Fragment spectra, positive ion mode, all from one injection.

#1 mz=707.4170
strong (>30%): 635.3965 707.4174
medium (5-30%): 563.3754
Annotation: C33H64NaO14+; most likely C33H64O14 as [M+Na]+. No structure assigned. Class: Carboxylic acids and derivatives. This ion alone may not settle the call. RT 1112 s.

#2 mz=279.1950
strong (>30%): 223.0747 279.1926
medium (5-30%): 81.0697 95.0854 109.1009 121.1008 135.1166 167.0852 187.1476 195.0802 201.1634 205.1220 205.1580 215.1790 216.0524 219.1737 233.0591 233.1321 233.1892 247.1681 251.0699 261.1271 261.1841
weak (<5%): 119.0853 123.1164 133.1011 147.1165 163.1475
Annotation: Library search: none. Formula: undetermined. Neutral losses: H2O to 261.1841, CH4O to 247.1681, C2H4O2 to 219.1737, CH2O2 + H2O to 215.1790. By mass alone: 163.1475 C12H19+, 147.1165 C11H15+, 135.1166 C10H15+, 133.1011 C10H13+, 123.1164 C9H15+, 121.1008 C9H13+, 119.0853 C9H11+, 109.1009 C8H13+, 95.0854 C7H11+, 81.0697 C6H9+. RT 1115 s.

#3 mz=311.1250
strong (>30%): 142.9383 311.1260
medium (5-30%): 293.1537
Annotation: Best ion formula, uncertain: C19H19O4+. This spectrum alone may not be enough to confirm it. RT 1117 s.

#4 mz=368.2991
strong (>30%): 89.0595 [C4H9O2+ (*CCOCCO)] 133.0856 [C6H13O3+ (*CCOCCOCCO)]
medium (5-30%): 57.0699 [C4H9+ (*CCCC)] 71.0854 [C5H11+ (*CCCCC)] 151.0961 [C6H15O4+ (*OCCOCCOCCO)] 177.1117 [C8H17O4+ (*CCOCCOCCOCCO)] 195.1219 [C8H19O5+ (*OCCOCCOCCOCCO)] 239.1480 [C10H23O6+ (*OCCOCCOCCOCCOCCO)]
Annotation: Likely 3,6,9,12,15-Pentaoxatricosan-1-ol, CCCCCCCCOCCOCCOCCOCCOCCO (C18H38O6, [M+NH4]+). Class: Organooxygen compounds. RT 1127 s.
Possible structures for C18H38O6 [M+NH4]+ (probability): 3,6,9,12,15-Pentaoxatricosan-1-ol, CCCCCCCCOCCOCCOCCOCCOCCO 0.70 | other 0.30

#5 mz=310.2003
strong (>30%): 115.0388 [C5H7O3+] 141.9931 265.1789 [C16H25O3+ (loss of CH3NO)]
medium (5-30%): 57.0699 [C4H9+] 59.0491 [C3H7O+] 69.0698 [C5H9+] 70.0400 81.0699 [C6H9+] 85.0282 [C4H5O2+] 95.0852 [C7H11+] 97.0647 [C6H9O+] 116.0420 121.1007 [C9H13+] 149.0957 [C10H13O+] 156.8011 194.1253 209.1167 [C12H17O3+] 209.1452 221.1169 [C13H17O3+ (loss of C4H11NO)] 222.1205 247.1682 [C16H23O2+ (loss of CH5NO2)] 247.2050 257.1893 275.1629 [C17H23O3+ (loss of H2O + NH3)] 275.1997 292.1977 292.2267 293.1735 [C17H25O4+ (loss of NH3)]
Annotation: Best ion formula, uncertain: C17H28NO4+. RT 1121 s.

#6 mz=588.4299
strong (>30%): 89.0596 [C4H9O2+] 133.0857 [C6H13O3+]
medium (5-30%): 57.0700 [C4H9+] 71.0854 [C5H11+] 87.0439 [C4H7O2+] 113.1322 [C8H17+] 177.1118 [C8H17O4+]
weak (<5%): 73.0647 [C4H9O+] 117.0908 [C6H13O2+]
Annotation: [M+NH4]+ of C28H58O11; best candidate, uncertain: CCCCCCCCOCCOCCOCCOCCOCCOCCOCCOCCOCCOCCO. Class: Organooxygen compounds. RT 1131 s.
Possible structures for C28H58O11 [M+NH4]+ (probability): CCCCCCCCOCCOCCOCCOCCOCCOCCOCCOCCOCCOCCO 0.50 | CCCCC(CC)COCCOCCOCCOCCOCCOCCOCCOCCOCCOCCO 0.06 | other 0.44

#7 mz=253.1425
strong (>30%): 221.1166 [C13H17O3+ (loss of CH4O)]
medium (5-30%): 57.0700 [C4H9+] 95.0853 [C7H11+] 109.1010 [C8H13+] 119.0853 [C9H11+] 147.1166 [C11H15+] 165.0542 [C9H9O3+ (loss of C5H12O)] 179.1062 [C11H15O2+ (loss of C3H6O2)] 203.1790 235.1322 [C14H19O3+ (loss of H2O)] 235.1477 235.1685
weak (<5%): 105.0696 [C8H9+] 107.0854 [C8H11+]
Annotation: C14H21O4+; most likely C14H20O4 as [M+H]+. No structure assigned. RT 1127 s.

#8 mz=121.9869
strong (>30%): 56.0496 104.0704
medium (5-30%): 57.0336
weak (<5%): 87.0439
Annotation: Likely inorganic or metal-containing ion. This scan alone may not settle the call. RT 1116 s.

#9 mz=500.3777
strong (>30%): 89.0595 [C4H9O2+] 133.0856 [C6H13O3+]
medium (5-30%): 57.0699 [C4H9+] 71.0854 [C5H11+] 177.1117 [C8H17O4+]
weak (<5%): 87.0439 [C4H7O2+] 113.1322 [C8H17+]
Annotation: [M+NH4]+ of C24H50O9; best candidate, uncertain: CCCCCCCCOCCOCCOCCOCCOCCOCCOCCOCCO. RT 1129 s.
Possible structures for C24H50O9 [M+NH4]+ (probability): CCCCCCCCOCCOCCOCCOCCOCCOCCOCCOCCO 0.65 | other 0.35

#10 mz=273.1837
strong (>30%): 104.0704 243.1736 [C17H23O+ (loss of CH2O)] 255.1735 [C18H23O+ (loss of H2O)] 273.1835 [C18H25O2+ precursor]
medium (5-30%): 57.0700 [C4H9+] 58.0652 71.0854 [C5H11+] 105.0737 187.1113 [C13H15O+ (loss of C5H10O)] 189.1269 [C13H17O+ (loss of C5H8O)] 215.1426 [C15H19O+ (loss of C3H6O)] 217.1217 [C14H17O2+ (loss of C4H8)] 225.1632 [C17H21+ (loss of CH4O2)] 227.1788 [C17H23+ (loss of CH2O2)]
weak (<5%): 58.0733 59.0685 72.0887 85.1010 [C6H13+] 157.1008 [C12H13+] 171.1164 [C13H15+] 185.1320 [C14H17+ (loss of C4H8O2)] 197.1321 [C15H17+ (loss of C3H8O2)] 201.1632 [C15H21+ (loss of C3H4O2)] 213.1635 [C16H21+ (loss of C2H4O2)] 237.1634 [C18H21+ (loss of 2 H2O)] 255.1375
Annotation: Best ion formula, uncertain: C18H25O2+. RT 1123 s.

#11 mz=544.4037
strong (>30%): 89.0596 [C4H9O2+] 133.0857 [C6H13O3+]
medium (5-30%): 57.0700 [C4H9+] 71.0854 [C5H11+] 87.0440 [C4H7O2+] 177.1118 [C8H17O4+]
weak (<5%): 113.1322 [C8H17+]
Annotation: [M+NH4]+ of C26H54O10; best candidate, uncertain: CCCCCCCCOCCOCCOCCOCCOCCOCCOCCOCCOCCO. Class: Organooxygen compounds. RT 1130 s.
Possible structures for C26H54O10 [M+NH4]+ (probability): CCCCCCCCOCCOCCOCCOCCOCCOCCOCCOCCOCCO 0.57 | CCCCC(CC)COCCOCCOCCOCCOCCOCCOCCOCCOCCO 0.07 | other 0.36

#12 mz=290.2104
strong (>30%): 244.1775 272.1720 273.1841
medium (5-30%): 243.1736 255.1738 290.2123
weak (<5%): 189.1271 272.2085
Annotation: Best ion formula, uncertain: C16H29NNaO2+. This ion alone may not settle the call. RT 1121 s.

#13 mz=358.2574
strong (>30%): 149.0959 [C10H13O+]
medium (5-30%): 59.0493 [C3H7O+] 95.0854 [C7H11+] 121.0646 [C8H9O+] 123.1166 [C9H15+] 185.0263 295.1688 323.1655 340.1965 340.2294 341.1760
weak (<5%): 69.9076 109.1008 [C8H13+] 133.1011 [C10H13+] 165.0908 [C10H13O2+] 213.9255 221.0247 267.1742
Annotation: Best ion formula, uncertain: C19H36NO5+. This scan alone may not settle the call. RT 1125 s.

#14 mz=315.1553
strong (>30%): 315.1558 [C17H24NaO4+ precursor]
medium (5-30%): 259.0934 [C13H16NaO4+ (loss of C4H8)] 269.1894 283.1699 297.1847
weak (<5%): 81.0698 [C6H9+] 95.0854 [C7H11+] 97.0648 [C6H9O+] 107.0855 [C8H11+] 109.1008 [C8H13+] 119.0854 [C9H11+] 121.1009 [C9H13+] 123.1166 [C9H15+] 133.1009 [C10H13+] 147.0804 [C10H11O+] 149.1320 [C11H17+] 159.1164 [C12H15+] 213.1273 [C15H17O+] 237.1268 [C17H17O+ (loss of H7NaO3)] 251.1789 255.1731 258.0857 [C13H15NaO4+•] 269.1534 283.1314 [C16H20NaO3+ (loss of CH4O)] 287.1993 297.1467 [C17H22NaO3+ (loss of H2O)] 297.2201 301.1786
Annotation: Best ion formula, uncertain: C17H24NaO4+. This scan alone may not settle the call. RT 1122 s.

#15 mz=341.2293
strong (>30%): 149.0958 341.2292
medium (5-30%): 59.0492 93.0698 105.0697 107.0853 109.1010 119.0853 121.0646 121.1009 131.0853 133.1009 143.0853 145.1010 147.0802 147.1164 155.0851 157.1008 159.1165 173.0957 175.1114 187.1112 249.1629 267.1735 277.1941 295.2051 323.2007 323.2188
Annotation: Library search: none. Formula: undetermined. Neutral losses: H2O to 323.2188. By mass alone: 159.1165 C12H15+, 157.1008 C12H13+, 155.0851 C12H11+, 147.1164 C11H15+, 145.1010 C11H13+, 143.0853 C11H11+, 133.1009 C10H13+, 131.0853 C10H11+, 121.1009 C9H13+, 119.0853 C9H11+, 109.1010 C8H13+, 107.0853 C8H11+, 105.0697 C8H9+, 93.0698 C7H9+, 59.0492 C3H7O+. RT 1121 s.

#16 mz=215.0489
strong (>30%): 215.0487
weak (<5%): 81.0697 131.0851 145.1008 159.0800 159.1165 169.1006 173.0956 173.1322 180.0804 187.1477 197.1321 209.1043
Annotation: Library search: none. Formula: undetermined. By mass alone: 81.0697 C6H9+. RT 1116 s.

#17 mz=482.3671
strong (>30%): 57.0336 [C3H5O+] 157.1220 [C9H17O2+]
medium (5-30%): 59.0492 [C3H7O+] 81.0697 [C6H9+] 99.0803 [C6H11O+] 115.0751 [C6H11O2+] 117.0909 [C6H13O2+]
weak (<5%): 101.0959 [C6H13O+] 183.1742 [C12H23O+]
Annotation: C24H52NO8+; most likely C24H48O8 as [M+NH4]+. No structure assigned. RT 1116 s.
Possible structures for C24H48O8 [M+NH4]+ (probability): C=CCOCC(C)OCC(C)OCC(C)OCC(C)OCC(C)OCC(C)OCC(C)O (in silico) 0.22 | other 0.78

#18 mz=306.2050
strong (>30%): 229.1581 [C16H21O+ (loss of C2H7NO2)] 243.1737 [C17H23O+ (loss of CH5NO2)]
medium (5-30%): 194.1172 [C11H16NO2+] 250.1795 [C15H24NO2+ (loss of C3H4O)] 259.1683 [C17H23O2+ (loss of CH5NO)] 306.2053 [C18H28NO3+ precursor]
Annotation: Best ion formula, uncertain: C18H28NO3+. This scan alone may not settle the call. RT 1117 s.

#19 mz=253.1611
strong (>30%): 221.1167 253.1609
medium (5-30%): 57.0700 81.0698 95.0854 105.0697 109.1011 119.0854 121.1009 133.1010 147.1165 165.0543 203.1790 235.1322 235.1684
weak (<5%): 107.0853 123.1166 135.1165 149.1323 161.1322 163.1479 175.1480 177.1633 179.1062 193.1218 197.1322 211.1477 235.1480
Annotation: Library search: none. Formula: undetermined. By mass alone: 161.1322 C12H17+, 147.1165 C11H15+, 135.1165 C10H15+, 133.1010 C10H13+, 123.1166 C9H15+, 121.1009 C9H13+, 119.0854 C9H11+, 109.1011 C8H13+, 107.0853 C8H11+, 105.0697 C8H9+, 95.0854 C7H11+, 81.0698 C6H9+, 57.0700 C4H9+. RT 1124 s.

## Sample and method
Instrument: Q Exactive HF
This injection: extract: solid-phase extraction (HLB disk), acetonitrile/water 10:90; method: LC-HRMS Q Exactive HF, positive mode; setting: river, Luxembourg monitoring; material: river surface water
Dataset: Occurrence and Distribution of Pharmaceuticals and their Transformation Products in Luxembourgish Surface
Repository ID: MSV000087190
